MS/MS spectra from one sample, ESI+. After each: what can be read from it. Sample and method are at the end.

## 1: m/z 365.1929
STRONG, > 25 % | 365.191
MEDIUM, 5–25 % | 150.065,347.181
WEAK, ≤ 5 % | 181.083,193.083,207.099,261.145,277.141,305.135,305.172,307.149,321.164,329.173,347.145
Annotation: Ion C18H30NaO6+, likely [M+Na]+ of C18H30O6; structure open. This scan alone may not settle the call. RT = 6.4 min.
Fragment ions: 365.191: precursor; 347.181: C18H28NaO5+; 307.149: C15H24NaO5+; 305.172: C16H26NaO4+; 305.135: C15H22NaO5+; 277.141: C16H21O4+; 261.145: C14H22NaO3+; 207.099: C10H16NaO3+; 193.083: C9H14NaO3+; 181.083: C8H14NaO3+

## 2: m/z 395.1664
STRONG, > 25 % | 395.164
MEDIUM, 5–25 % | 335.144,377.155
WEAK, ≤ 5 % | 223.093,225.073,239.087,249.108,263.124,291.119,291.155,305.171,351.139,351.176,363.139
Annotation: Ion C18H28NaO8+, likely [M+Na]+ of C18H28O8; structure open. RT = 5.2 min.
Fragment ions: 395.164: precursor; 377.155: C18H26NaO7+; 363.139: C17H24NaO7+; 351.176: C17H28NaO6+; 335.144: C16H24NaO6+; 305.171: C16H26NaO4+; 291.155: C15H24NaO4+; 291.119: C14H20NaO5+; 263.124: C13H20NaO4+; 249.108: C12H18NaO4+; 225.073: C9H14NaO5+; 223.093: C10H16NaO4+

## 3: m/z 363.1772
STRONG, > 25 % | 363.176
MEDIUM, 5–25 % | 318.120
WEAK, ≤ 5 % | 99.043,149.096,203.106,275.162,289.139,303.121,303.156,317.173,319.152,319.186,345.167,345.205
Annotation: Ion formula probably C18H28NaO6+. This scan alone may not settle the call. RT = 6.0 min

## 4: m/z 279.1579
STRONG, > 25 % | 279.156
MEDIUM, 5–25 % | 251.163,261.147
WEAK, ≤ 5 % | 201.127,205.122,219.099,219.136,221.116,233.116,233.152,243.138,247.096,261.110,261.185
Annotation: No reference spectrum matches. Candidate ion formulas, none certain: C16H23O4+ (score 0.92, explains 42%). Top candidate: [M+H]+ of C16H22O4. If C16H23O4+: peaks explained: 261.147 C16H21O3+, 251.163 C15H23O3+, 233.152 C15H21O2+, 233.116 C14H17O3+, 221.116 C13H17O3+, 205.122 C13H17O2+, 201.127 C14H17O+. Mass differences fit H2O to 261.147, CO to 251.163, CH2O2 to 233.152, C2H4O2 to 219.136. RT = 6.0 min

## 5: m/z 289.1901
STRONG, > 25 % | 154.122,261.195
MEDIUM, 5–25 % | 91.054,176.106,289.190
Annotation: Ion C17H25N2O2+, likely [M+H]+ of C17H24N2O2; structure open. RT = 6.0 min.
Fragment ions: 289.190: precursor; 261.195: C16H25N2O+; 176.106: C11H14NO+; 154.122: C9H16NO+; 91.054: C7H7+

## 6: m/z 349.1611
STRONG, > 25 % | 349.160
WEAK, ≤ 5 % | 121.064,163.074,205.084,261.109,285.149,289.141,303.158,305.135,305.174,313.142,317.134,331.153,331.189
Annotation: Ion formula probably C17H26NaO6+. RT = 5.6 min

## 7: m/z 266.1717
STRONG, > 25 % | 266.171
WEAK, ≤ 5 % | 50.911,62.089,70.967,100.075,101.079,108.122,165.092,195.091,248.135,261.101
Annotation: Ion formula probably C13H25NNaO3+. This ion alone may not settle the call. RT = 6.4 min

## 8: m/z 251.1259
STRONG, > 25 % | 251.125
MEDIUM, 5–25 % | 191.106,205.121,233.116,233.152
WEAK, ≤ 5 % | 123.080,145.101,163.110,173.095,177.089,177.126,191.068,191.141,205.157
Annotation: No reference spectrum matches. No confident formula. Mass differences fit H2O to 233.116, CH2O2 to 205.121, C2H4O2 to 191.106, C2H2O3 to 177.126. By mass alone: 145.101 C11H13+, 123.080 C8H11O+. RT = 6.0 min

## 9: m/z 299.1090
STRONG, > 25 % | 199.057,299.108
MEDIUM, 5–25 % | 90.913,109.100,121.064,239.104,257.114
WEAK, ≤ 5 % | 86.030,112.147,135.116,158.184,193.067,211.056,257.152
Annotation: [M+Na]+ of C12H20O7; best candidate, uncertain: Triethyl citrate, CCOC(=O)CC(O)(CC(=O)OCC)C(=O)OCC. This scan alone may not settle the call. RT = 6.1 min.
Structure candidates for C12H20O7 [M+Na]+, most likely first: Triethyl citrate, CCOC(=O)CC(O)(CC(=O)OCC)C(=O)OCC: 0.54; not listed: 0.46
Fragment ions: 299.108: precursor; 211.056: C8H12NaO5+; 199.057: C7H12NaO5+; 135.116: C10H15+; 121.064: C8H9O+; 109.100: C8H13+

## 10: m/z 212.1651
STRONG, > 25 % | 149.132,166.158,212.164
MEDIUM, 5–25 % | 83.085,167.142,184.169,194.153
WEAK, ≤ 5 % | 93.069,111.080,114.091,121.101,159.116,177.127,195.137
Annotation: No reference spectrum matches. No confident formula. Mass differences fit CO to 184.169, H2O + NH3 to 177.127, CH3NO to 167.142, CH2O2 to 166.158. By mass alone: 167.142 C11H19O+, 166.158 C11H20N+, 149.132 C11H17+, 121.101 C9H13+, 114.091 C6H12NO+, 111.080 C7H11O+, 93.069 C7H9+, 83.085 C6H11+. RT = 5.7 min

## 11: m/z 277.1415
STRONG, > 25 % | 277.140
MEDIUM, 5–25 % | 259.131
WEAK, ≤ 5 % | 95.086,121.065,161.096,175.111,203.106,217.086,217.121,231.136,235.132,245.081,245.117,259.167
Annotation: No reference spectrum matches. No confident formula. Mass differences fit H2O to 259.131, CH2O2 to 231.136, C2H4O2 to 217.121. By mass alone: 121.065 C8H9O+, 95.086 C7H11+. RT = 6.1 min

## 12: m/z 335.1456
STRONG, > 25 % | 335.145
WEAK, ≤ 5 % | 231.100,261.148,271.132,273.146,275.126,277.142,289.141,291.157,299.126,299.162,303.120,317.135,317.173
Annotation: Ion formula probably C16H24NaO6+. RT = 5.2 min

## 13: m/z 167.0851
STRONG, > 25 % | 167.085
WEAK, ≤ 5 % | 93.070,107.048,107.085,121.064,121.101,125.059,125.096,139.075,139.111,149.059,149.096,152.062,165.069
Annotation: Ion formula probably C13H11+. May be an in-source fragment. RT = 5.7 min

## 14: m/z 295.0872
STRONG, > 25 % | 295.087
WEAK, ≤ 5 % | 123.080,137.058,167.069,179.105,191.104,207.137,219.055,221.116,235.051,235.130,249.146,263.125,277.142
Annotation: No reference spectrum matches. No confident formula. RT = 6.3 min

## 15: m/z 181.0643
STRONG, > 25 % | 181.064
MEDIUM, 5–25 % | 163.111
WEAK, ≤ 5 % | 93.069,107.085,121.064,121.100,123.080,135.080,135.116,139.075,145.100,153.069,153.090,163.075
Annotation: The ion is C13H9O+. May be an in-source fragment. RT = 5.4 min

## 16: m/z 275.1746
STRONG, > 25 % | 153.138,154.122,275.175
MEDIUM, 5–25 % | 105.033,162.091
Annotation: [M+H]+ of C16H22N2O2; best candidate, uncertain: N-[3-(2-oxoazepan-1-yl)propyl]benzamide, O=C(NCCCN1CCCCCC1=O)c1ccccc1. Likely class: Benzene and substituted derivatives. RT = 5.6 min.
Structure candidates for C16H22N2O2 [M+H]+, most likely first: N-[3-(2-oxoazepan-1-yl)propyl]benzamide, O=C(NCCCN1CCCCCC1=O)c1ccccc1: 0.66; not listed: 0.34
Fragment ions: 275.175: precursor; 162.091: C10H12NO+; 154.122: C9H16NO+; 153.138: C9H17N2+; 105.033: C7H5O+

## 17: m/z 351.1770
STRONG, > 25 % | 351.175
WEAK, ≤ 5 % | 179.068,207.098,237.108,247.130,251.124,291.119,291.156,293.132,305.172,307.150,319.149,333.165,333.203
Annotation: Ion formula probably C17H28NaO6+. This scan alone may not settle the call. RT = 6.1 min.
Fragment ions: 351.175: precursor; 307.150: C15H24NaO5+; 291.156: C15H24NaO4+; 291.119: C14H20NaO5+; 251.124: C12H20NaO4+; 237.108: C11H18NaO4+; 207.098: C10H16NaO3+; 179.068: C8H12NaO3+

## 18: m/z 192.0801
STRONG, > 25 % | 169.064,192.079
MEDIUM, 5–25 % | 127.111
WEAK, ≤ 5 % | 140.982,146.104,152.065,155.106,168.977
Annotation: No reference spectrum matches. No confident formula. By mass alone: 127.111 C8H15O+. RT = 5.4 min

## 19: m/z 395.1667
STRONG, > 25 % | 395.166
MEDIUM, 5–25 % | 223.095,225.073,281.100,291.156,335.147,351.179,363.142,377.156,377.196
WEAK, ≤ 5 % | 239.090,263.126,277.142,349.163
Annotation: Ion C18H28NaO8+, likely [M+Na]+ of C18H28O8; structure open. RT = 5.7 min.
Fragment ions: 395.166: precursor; 377.156: C18H26NaO7+; 335.147: C18H23O6+; 291.156: C15H24NaO4+; 281.100: C14H17O6+; 277.142: C16H21O4+; 263.126: C15H19O4+; 239.090: C12H15O5+; 225.073: C9H14NaO5+; 223.095: C12H15O4+

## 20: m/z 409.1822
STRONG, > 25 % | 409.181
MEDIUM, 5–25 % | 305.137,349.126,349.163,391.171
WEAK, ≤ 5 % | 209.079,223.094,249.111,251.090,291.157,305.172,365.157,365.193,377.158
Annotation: Ion formula probably C19H30NaO8+. This scan alone may not settle the call. RT = 5.7 min.
Fragment ions: 409.181: precursor; 391.171: C19H28NaO7+; 349.163: C19H25O6+; 305.137: C17H21O5+; 291.157: C17H23O4+; 251.090: C13H15O5+; 249.111: C14H17O4+; 223.094: C10H16NaO4+; 209.079: C11H13O4+

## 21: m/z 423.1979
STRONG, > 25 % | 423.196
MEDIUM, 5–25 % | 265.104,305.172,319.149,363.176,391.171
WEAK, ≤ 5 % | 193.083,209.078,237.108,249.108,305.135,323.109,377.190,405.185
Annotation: Ion formula probably C20H32NaO8+. RT = 6.4 min.
Fragment ions: 423.196: precursor; 405.185: C20H30NaO7+; 391.171: C19H28NaO7+; 363.176: C18H28NaO6+; 323.109: C14H20NaO7+; 319.149: C16H24NaO5+; 305.172: C18H25O4+; 305.135: C15H22NaO5+; 265.104: C12H18NaO5+; 249.108: C12H18NaO4+; 237.108: C11H18NaO4+; 209.078: C9H14NaO4+; 193.083: C9H14NaO3+

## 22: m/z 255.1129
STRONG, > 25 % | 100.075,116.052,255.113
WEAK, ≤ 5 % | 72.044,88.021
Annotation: [M+Na]+ of C10H20N2O2S; best candidate, uncertain: diethylcarbamothioyl N,N-diethylcarbamate, CCN(CC)C(=O)OC(=S)N(CC)CC. RT = 6.4 min.
Fragment ions: 255.113: precursor; 116.052: C5H10NS+; 100.075: C5H10NO+; 88.021: C3H6NS+; 72.044: C3H6NO+

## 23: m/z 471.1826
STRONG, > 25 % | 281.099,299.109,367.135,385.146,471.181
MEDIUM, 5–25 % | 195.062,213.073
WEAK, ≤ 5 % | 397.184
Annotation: [M+Na]+ of C20H32O11, probably CC(O)CC(=O)OC(C)CC(=O)OC(C)CC(=O)OC(C)CC(=O)OC(C)CC(=O)O. Likely class: Carboxylic acids and derivatives. RT = 6.3 min.
Structure candidates for C20H32O11 [M+Na]+, most likely first: CC(O)CC(=O)OC(C)CC(=O)OC(C)CC(=O)OC(C)CC(=O)OC(C)CC(=O)O: 0.78; not listed: 0.22
Fragment ions: 471.181: precursor; 385.146: C16H26NaO9+; 367.135: C16H24NaO8+; 299.109: C12H20NaO7+; 281.099: C12H18NaO6+; 213.073: C8H14NaO5+; 195.062: C8H12NaO4+

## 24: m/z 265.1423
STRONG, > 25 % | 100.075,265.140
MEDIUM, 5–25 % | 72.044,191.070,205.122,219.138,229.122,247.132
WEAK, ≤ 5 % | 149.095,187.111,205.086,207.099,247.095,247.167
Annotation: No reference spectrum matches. No confident formula. Mass differences fit H2O to 247.132, CH2O2 to 219.138. By mass alone: 149.095 C10H13O+, 100.075 C5H10NO+, 72.044 C3H6NO+. RT = 5.9 min

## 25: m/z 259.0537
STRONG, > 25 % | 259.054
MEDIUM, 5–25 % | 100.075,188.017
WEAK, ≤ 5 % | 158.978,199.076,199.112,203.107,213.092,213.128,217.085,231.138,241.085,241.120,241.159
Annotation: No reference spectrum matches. No confident formula. By mass alone: 100.075 C5H10NO+. RT = 6.0 min

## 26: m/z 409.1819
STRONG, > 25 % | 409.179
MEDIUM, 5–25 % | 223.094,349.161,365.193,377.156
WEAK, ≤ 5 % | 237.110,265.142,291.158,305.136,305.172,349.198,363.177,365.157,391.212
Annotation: Ion formula probably C19H30NaO8+. RT = 6.1 min.
Fragment ions: 409.179: precursor; 377.156: C18H26NaO7+; 363.177: C18H28NaO6+; 349.161: C17H26NaO6+; 305.172: C18H25O4+; 291.158: C17H23O4+; 265.142: C15H21O4+

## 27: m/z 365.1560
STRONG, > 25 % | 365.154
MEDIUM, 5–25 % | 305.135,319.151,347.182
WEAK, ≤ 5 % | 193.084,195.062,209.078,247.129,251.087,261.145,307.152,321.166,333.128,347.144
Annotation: Ion C17H26NaO7+, likely [M+Na]+ of C17H26O7; structure open. RT = 5.5 min.
Fragment ions: 365.154: precursor; 347.144: C17H24NaO6+; 333.128: C16H22NaO6+; 321.166: C16H26NaO5+; 307.152: C17H23O5+; 305.135: C15H22NaO5+; 261.145: C14H22NaO3+; 251.087: C11H16NaO5+; 247.129: C13H20NaO3+; 209.078: C9H14NaO4+; 195.062: C8H12NaO4+; 193.084: C11H13O3+

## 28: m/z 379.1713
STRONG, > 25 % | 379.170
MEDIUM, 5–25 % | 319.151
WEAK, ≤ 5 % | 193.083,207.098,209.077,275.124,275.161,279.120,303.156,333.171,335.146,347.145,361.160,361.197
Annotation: Ion formula probably C18H28NaO7+. RT = 6.1 min.
Fragment ions: 379.170: precursor; 361.160: C18H26NaO6+; 347.145: C17H24NaO6+; 303.156: C16H24NaO4+; 275.161: C15H24NaO3+; 275.124: C14H20NaO4+; 209.077: C9H14NaO4+; 207.098: C10H16NaO3+; 193.083: C9H14NaO3+

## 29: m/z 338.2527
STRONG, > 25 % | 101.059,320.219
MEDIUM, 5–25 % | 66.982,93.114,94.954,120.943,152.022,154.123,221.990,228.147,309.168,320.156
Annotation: Ion formula probably C16H36NO6+. This ion alone may not settle the call. RT = 5.6 min.
Fragment ions: 154.123: C9H16NO+; 101.059: C5H9O2+

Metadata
Source given for the study: environmental samples
Instrument: LTQ Orbitrap Elite
Study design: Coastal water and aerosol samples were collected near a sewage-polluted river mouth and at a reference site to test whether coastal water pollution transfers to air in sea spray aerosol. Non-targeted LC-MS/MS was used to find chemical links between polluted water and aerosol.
This injection: material: sea spray aerosol on filter
Project: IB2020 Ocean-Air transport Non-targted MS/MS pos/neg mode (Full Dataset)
